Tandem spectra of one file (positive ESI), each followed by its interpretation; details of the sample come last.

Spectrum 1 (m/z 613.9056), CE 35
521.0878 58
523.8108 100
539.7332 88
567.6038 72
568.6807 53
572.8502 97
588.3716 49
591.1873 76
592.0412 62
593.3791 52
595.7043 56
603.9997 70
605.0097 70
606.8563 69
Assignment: Likely inorganic or metal-containing ion. (p = 0.65) The spectrum may be mixed. Elutes at 6381 s.

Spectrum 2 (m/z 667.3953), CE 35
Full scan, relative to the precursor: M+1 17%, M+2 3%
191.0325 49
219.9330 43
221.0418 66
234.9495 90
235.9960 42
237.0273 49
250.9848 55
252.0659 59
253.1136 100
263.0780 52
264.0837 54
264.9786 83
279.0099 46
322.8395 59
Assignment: Candidate ion formulas, none certain: C30H61N4O8P2+ (score 0.08, explains 86%). Elutes at 6124 s.

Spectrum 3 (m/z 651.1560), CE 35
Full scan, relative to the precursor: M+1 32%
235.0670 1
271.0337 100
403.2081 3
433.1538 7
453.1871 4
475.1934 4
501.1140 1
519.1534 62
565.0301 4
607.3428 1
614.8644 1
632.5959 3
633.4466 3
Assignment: Candidate ion formulas, none certain: C21H37N2O17P2+ (score 0.33, explains 79%). Elutes at 6020 s.

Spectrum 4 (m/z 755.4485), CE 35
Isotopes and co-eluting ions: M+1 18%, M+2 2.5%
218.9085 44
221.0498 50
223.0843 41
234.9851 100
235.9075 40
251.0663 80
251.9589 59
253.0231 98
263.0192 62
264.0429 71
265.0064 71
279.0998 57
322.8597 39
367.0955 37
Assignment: Candidate ion formulas, none certain: C34H69N4O10P2+ (score 0.11, explains 87%). Elutes at 6096 s.

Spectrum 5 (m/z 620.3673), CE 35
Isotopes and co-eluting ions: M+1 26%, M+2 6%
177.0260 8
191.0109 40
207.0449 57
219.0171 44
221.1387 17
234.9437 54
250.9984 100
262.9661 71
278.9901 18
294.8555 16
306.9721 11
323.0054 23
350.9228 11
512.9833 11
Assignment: Candidate ion formulas, none certain: C27H60NO10P2+ (score 0.39, explains 83%). Elutes at 6134 s.

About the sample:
Listed for the study as a whole: Petroselinum crispum, blank sample
MS platform: LTQ-FT (Thermo Fisher Scientific)
Sample: tissue: shoot; organism: Petroselinum crispum; cultivar: Paramount
Title: LC-MS analysis of parsley
